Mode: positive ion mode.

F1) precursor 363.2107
327.1924 | 4; 325.1726 | 4; 310.1851 | 6; 309.1802 | 37 = C16H25N2O4+ (3 H2O lost); 307.1671 | 7; 263.1743 | 7 = C15H23N2O2+; 243.1344 | 4; 241.1566 | 6; 230.1400 | 4; 218.1361 | 12; 214.1097 | 4; 204.1189 | 7; 203.1007 | 16 = C8H15N2O4+; 201.1295 | 8; 200.1276 | 100 = C10H18NO3+; 186.1126 | 31; 182.1167 | 16 = C10H16NO2+; 172.1134 | 8; 168.1015 | 16 = C9H14NO2+; 166.1220 | 15 = C10H16NO+; 164.1074 | 23; 158.0795 | 6 = C7H12NO3+; 157.0617 | 8; 150.0882 | 18; 144.0806 | 7 = C10H10N+; 140.0703 | 16 = C7H10NO2+; 136.0753 | 6 = C8H10NO+; 136.0621 | 4; 132.0998 | 9; 128.1089 | 4; 120.0803 | 11 = C8H10N+; 112.0729 | 4; 102.0533 | 5; 86.0979 | 9; 84.0839 | 4; 70.0647 | 4 = C4H8N+
ID: Ion C16H31N2O7+, likely [M+H]+ of C16H30N2O7; structure open. RT 1.3 min.

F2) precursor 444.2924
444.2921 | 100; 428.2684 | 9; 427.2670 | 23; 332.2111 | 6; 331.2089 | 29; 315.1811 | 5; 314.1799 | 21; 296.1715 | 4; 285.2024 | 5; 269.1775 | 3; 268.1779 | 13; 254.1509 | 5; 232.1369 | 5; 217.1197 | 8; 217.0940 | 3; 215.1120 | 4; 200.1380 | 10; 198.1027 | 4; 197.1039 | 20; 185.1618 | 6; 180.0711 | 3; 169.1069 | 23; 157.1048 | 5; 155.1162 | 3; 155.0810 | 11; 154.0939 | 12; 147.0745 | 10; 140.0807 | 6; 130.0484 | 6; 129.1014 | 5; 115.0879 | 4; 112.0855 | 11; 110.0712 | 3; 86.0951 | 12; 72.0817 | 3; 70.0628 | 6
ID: Small ions: 169.1069 C7H13N4O+, 140.0807 C6H10N3O+, 130.0484 C5H8NO3+, 112.0855 C5H10N3+, 86.0951 C5H12N+. Possible markers: 86.0951 (leucine or isoleucine immonium). RT 1.6 min.

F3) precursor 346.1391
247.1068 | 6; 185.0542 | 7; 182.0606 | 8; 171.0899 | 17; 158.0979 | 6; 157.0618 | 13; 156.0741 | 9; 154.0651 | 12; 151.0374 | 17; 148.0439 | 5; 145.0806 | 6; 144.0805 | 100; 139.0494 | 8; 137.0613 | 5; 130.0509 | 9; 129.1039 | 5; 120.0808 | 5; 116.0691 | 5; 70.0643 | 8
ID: Formula candidates: C17H20N3O5+, score 0.77. If right, neutral C17H19N3O5, [M+H]+. If C17H20N3O5+: fragment formulas: 247.1068 C13H15N2O3+, 185.0542 C7H9N2O4+, 171.0899 C11H11N2+, 154.0651 C11H8N+, 151.0374 C8H7O3+, 144.0805 C10H10N+, 139.0494 C6H7N2O2+, 120.0808 C8H10N+, 116.0691 C5H10NO2+, 70.0643 C4H8N+. RT 1.6 min.

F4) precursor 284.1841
282.1616 | 4; 272.1737 | 5; 256.1787 | 17; 255.1431 | 7; 254.1610 | 4; 240.1548 | 11; 239.1495 | 100 = C13H21NO3+•; 222.1248 | 7; 213.1212 | 50; 209.1400 | 5; 201.0547 | 16; 197.1283 | 14; 195.1131 | 7; 186.1017 | 6; 185.1044 | 35; 181.1036 | 4; 180.1025 | 8; 175.1189 | 4; 173.0600 | 5; 171.1474 | 4; 167.1144 | 4; 157.1069 | 7; 144.0812 | 5; 143.0827 | 10; 143.0512 | 5; 142.1234 | 8; 135.0408 | 5; 125.0685 | 6; 116.0701 | 16 = C5H10NO2+; 115.0867 | 11; 114.0550 | 4 = C5H8NO2+; 112.0866 | 20; 99.0907 | 5; 82.0639 | 4; 72.0810 | 21 = C4H10N+; 70.0632 | 19
ID: Best ion formula, uncertain: C15H26NO4+. This spectrum alone may not be enough to confirm it. RT 1.7 min.

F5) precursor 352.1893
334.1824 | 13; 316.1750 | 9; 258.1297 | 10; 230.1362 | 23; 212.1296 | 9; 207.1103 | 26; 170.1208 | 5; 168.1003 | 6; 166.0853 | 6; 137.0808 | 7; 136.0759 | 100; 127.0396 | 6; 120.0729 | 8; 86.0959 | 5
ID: Small ions: 136.0759 C8H10NO+, 86.0959 C5H12N+. Possible markers: 136.0759 (tyrosine immonium). RT 1.7 min.

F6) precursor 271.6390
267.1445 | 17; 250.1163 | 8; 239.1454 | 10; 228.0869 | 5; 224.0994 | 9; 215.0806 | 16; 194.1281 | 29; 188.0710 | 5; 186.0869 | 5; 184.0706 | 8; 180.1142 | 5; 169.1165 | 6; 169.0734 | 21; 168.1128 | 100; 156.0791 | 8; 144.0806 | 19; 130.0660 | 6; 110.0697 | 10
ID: Not annotated. RT 1.7 min.

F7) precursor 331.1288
331.1292 | 83 = C17H19N2O5+ (precursor); 271.1091 | 3; 242.0975 | 3; 241.0970 | 21 = C14H13N2O2+ (C3H6O3 lost); 187.1433 | 8; 170.0775 | 10; 169.0757 | 100 = C11H9N2+; 169.0375 | 3; 168.0685 | 5; 116.0696 | 4 = C5H10NO2+; 86.0962 | 2
ID: Best ion formula, uncertain: C17H19N2O5+. Another ion of the same compound would help confirm this. RT 2.1 min.

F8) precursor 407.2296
371.2170 | 6; 324.1999 | 3; 323.1923 | 10; 295.1482 | 6; 294.1433 | 31 = C14H20N3O4+; 294.0930 | 2; 278.1216 | 4; 277.1179 | 12 = C14H17N2O4+; 261.1587 | 3; 260.0971 | 2; 234.1698 | 5; 233.1647 | 25 = C14H21N2O+; 231.1436 | 3; 230.1407 | 11 = C14H18N2O+•; 213.1246 | 2; 212.1278 | 8 = C11H18NO3+; 196.1377 | 3; 194.1151 | 3; 193.1028 | 2; 177.0565 | 3; 165.1039 | 6; 164.1063 | 8 = C10H14NO+; 148.0767 | 4; 147.0760 | 82 = C5H11N2O3+; 136.0750 | 3; 131.0503 | 6; 130.0495 | 58 = C5H8NO3+; 121.0835 | 13; 120.0800 | 100 = C8H10N+; 103.0533 | 4 = C8H7+; 86.0953 | 27 = C5H12N+; 84.0443 | 5 = C4H6NO+; 69.0692 | 2
ID: [M+H]+ of C20H30N4O5; a weak lead is Phe-Leu-Gln, CC(C)CC(NC(=O)C(N)Cc1ccccc1)C(=O)NC(CCC(N)=O)C(=O)O or something close to it. Class: Polypeptides. RT 2.1 min.
Candidates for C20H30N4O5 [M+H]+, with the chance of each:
- 0.23 Phe-Leu-Gln, CC(C)CC(NC(=O)C(N)Cc1ccccc1)C(=O)NC(CCC(N)=O)C(=O)O
- 0.08 Phe-Ile-Gln, CCC(C)C(NC(=O)C(N)Cc1ccccc1)C(=O)NC(CCC(N)=O)C(=O)O
- 0.69 not listed

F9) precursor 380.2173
281.1451 | 12; 279.1326 | 5 = C14H19N2O4+; 235.1143 | 5; 218.0663 | 6; 200.1325 | 6; 200.0563 | 5; 199.1451 | 14; 183.0870 | 5; 182.0819 | 39 = C12H10N2+•; 178.1333 | 6 = C10H16N3+; 172.1493 | 10; 171.1478 | 100 = C9H19N2O+; 165.0542 | 16 = C9H9O3+; 156.0748 | 4; 145.0838 | 6; 144.0805 | 23 = C10H10N+; 136.0751 | 37 = C8H10NO+; 134.0579 | 5; 123.0448 | 5; 72.0801 | 35 = C4H10N+
ID: Likely Val-Val-Tyr, CC(C)C(N)C(=O)NC(C(=O)NC(Cc1ccc(O)cc1)C(=O)O)C(C)C or a close isomer (C19H29N3O5, [M+H]+). Class: Polypeptides. RT 2.1 min.
Candidates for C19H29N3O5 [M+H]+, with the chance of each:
- 0.71 Val-Val-Tyr, CC(C)C(N)C(=O)NC(C(=O)NC(Cc1ccc(O)cc1)C(=O)O)C(C)C
- 0.29 not listed

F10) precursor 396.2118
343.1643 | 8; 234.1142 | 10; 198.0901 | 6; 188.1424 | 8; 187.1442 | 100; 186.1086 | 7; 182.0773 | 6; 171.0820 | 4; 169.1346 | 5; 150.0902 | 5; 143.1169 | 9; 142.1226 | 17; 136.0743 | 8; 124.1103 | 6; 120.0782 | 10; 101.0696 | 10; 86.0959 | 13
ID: Ion formula C19H30N3O6+; adduct and structure open. RT 2.3 min.

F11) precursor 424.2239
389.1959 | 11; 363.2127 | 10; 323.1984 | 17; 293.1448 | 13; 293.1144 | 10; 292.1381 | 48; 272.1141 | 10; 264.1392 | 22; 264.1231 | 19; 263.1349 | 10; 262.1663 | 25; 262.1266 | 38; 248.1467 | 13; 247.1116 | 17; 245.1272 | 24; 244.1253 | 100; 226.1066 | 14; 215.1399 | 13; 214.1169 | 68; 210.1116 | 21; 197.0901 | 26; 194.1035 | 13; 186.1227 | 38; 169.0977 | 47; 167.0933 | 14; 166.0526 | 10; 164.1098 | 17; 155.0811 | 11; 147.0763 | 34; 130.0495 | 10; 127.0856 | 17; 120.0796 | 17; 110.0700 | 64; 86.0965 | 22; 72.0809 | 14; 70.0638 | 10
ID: Small ions: 130.0495 C5H8NO3+, 120.0796 C8H10N+, 110.0700 C5H8N3+, 86.0965 C5H12N+, 72.0809 C4H10N+. Possible markers: 120.0796 (phenylalanine immonium), 110.0700 (histidine immonium), 86.0965 (leucine or isoleucine immonium). RT 2.8 min.

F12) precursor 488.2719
455.1821 | 4; 407.1602 | 6; 406.2338 | 7; 347.2267 | 4; 330.1976 | 4 = C10H28N5O7+; 321.1824 | 3; 311.1967 | 7; 301.0712 | 5; 291.1702 | 5 = C16H23N2O3+; 264.1787 | 5; 263.1768 | 12; 244.1328 | 4; 243.1322 | 18 = C11H19N2O4+; 234.1272 | 3; 230.1393 | 7 = C12H16N5+; 218.1203 | 12; 217.1176 | 100 = C9H17N2O4+; 216.1227 | 14; 212.1268 | 5 = C11H18NO3+; 199.1098 | 6 = C14H15O+; 198.1177 | 4; 197.1271 | 13 = C10H17N2O2+; 177.0551 | 3; 159.0762 | 8 = C6H11N2O3+; 150.0889 | 3; 147.0768 | 3; 141.0648 | 7 = C6H9N2O2+; 136.0735 | 5; 132.1016 | 16 = C6H14NO2+; 120.0803 | 3; 116.0699 | 3; 113.0703 | 3; 110.0708 | 3; 86.0965 | 15 = C5H12N+; 84.0433 | 4; 70.0645 | 6 = C4H8N+
ID: Best ion formula, uncertain: C21H38N5O8+. This scan alone may not settle the call. RT 2.9 min.
Candidates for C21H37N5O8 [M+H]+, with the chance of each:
- 0.08 CC(C)CC(NC(=O)C(NC(=O)C(CCC(N)=O)NC(=O)C(N)CCC(=O)O)C(C)C)C(=O)O (in silico)
- 0.03 CCC(C)C(NC(=O)C(NC(=O)C(CCC(N)=O)NC(=O)C(N)CCC(=O)O)C(C)C)C(=O)O (in silico)
- 0.89 not listed

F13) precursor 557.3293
557.3345 | 2; 332.1629 | 5; 331.1601 | 28 = C13H23N4O6+; 314.2052 | 2; 313.1489 | 4 = C13H21N4O5+; 245.1317 | 12; 244.1288 | 100 = C10H18N3O4+; 230.1376 | 2; 227.1744 | 11 = C12H23N2O2+; 227.1027 | 5; 199.1807 | 13; 185.0911 | 10 = C8H13N2O3+; 157.0964 | 9 = C7H13N2O2+; 147.0755 | 25 = C5H11N2O3+; 130.0479 | 4; 86.0961 | 5 = C5H12N+
ID: Best ion formula, uncertain: C25H45N6O8+. RT 3.0 min.

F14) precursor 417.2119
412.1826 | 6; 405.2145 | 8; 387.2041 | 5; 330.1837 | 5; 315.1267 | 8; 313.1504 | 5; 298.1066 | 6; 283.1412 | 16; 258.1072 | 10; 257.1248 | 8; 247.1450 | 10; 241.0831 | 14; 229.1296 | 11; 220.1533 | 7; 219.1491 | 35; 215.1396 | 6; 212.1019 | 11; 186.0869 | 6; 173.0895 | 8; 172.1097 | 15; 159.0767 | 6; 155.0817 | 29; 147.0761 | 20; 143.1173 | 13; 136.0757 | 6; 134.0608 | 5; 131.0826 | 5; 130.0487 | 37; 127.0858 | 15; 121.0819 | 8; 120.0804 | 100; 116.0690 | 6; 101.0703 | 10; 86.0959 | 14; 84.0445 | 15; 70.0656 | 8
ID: Small ions: 143.1173 C7H15N2O+, 136.0757 C8H10NO+, 130.0487 C5H8NO3+, 120.0804 C8H10N+, 101.0703 C4H9N2O+, 86.0959 C5H12N+, 84.0445 C4H6NO+, 70.0656 C4H8N+. Possible markers: 120.0804 (phenylalanine immonium). RT 3.1 min.

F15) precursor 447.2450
445.1696 | 9; 334.1590 | 8 = C13H24N3O7+; 277.1194 | 7; 263.1420 | 7; 249.1616 | 8; 247.1258 | 19; 243.1324 | 7 = C11H19N2O4+; 235.1455 | 10; 233.0567 | 7; 231.1110 | 7 = C13H15N2O2+; 230.1406 | 8; 227.1129 | 9 = C9H15N4O3+; 216.1213 | 13 = C10H18NO4+; 216.0910 | 9; 213.1244 | 7; 207.1111 | 8 = C11H15N2O2+; 201.1241 | 38 = C12H15N3+•; 200.1291 | 10; 197.1296 | 9; 188.0687 | 9 = C11H10NO2+; 174.1317 | 16; 173.1275 | 100 = C8H17N2O2+; 173.0957 | 9 = C12H13O+; 167.0811 | 9 = C8H11N2O2+; 147.0747 | 10 = C5H11N2O3+; 143.1175 | 7 = C7H15N2O+; 141.1043 | 8; 136.0738 | 38 = C6H8N4+•; 130.0523 | 11 = C8H6N2+•; 129.1014 | 17 = C6H13N2O+; 129.0645 | 8 = C5H9N2O2+; 120.0796 | 21 = C8H10N+; 116.0698 | 21 = C5H10NO2+; 110.0682 | 10; 86.0964 | 49 = C5H12N+; 70.0689 | 8
ID: Ion C19H35N4O8+, likely [M+H]+ of C19H34N4O8; structure open. This scan alone may not settle the call. RT 3.1 min.

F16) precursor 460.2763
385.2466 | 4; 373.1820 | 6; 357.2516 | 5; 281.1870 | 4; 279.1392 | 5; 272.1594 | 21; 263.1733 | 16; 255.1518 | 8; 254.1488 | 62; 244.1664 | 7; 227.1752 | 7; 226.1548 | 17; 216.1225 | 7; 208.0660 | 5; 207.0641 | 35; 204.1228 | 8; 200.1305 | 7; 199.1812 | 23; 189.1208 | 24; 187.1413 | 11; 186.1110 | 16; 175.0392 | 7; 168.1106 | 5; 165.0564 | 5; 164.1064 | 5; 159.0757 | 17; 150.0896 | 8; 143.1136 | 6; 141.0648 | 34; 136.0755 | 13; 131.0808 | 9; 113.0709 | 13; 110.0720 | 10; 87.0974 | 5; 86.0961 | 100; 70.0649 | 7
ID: Small ions: 159.0757 C6H11N2O3+, 141.0648 C6H9N2O2+, 136.0755 C8H10NO+, 131.0808 C5H11N2O2+, 113.0709 C5H9N2O+, 86.0961 C5H12N+, 70.0649 C4H8N+. Possible markers: 86.0961 (leucine or isoleucine immonium). RT 3.2 min.

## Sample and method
Source given for the study: food metagenome
MS platform: maXis
Study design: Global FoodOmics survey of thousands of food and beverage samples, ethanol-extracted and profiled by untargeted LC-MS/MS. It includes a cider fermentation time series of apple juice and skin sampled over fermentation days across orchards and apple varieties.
Material: food
Method: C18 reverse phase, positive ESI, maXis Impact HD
Extract: ethanol-water
Study: GFOP - Food - Plate1-26;28
